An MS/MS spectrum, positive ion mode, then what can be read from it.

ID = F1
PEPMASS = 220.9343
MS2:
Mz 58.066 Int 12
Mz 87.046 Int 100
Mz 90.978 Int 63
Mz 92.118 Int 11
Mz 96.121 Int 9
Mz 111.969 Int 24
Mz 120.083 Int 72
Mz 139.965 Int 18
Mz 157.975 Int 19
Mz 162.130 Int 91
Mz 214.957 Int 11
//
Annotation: Not annotated. Elutes at 6.3 min.

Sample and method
Species named by the depositors: Law enforcement seizures, Powder
Extract: methanol
Material: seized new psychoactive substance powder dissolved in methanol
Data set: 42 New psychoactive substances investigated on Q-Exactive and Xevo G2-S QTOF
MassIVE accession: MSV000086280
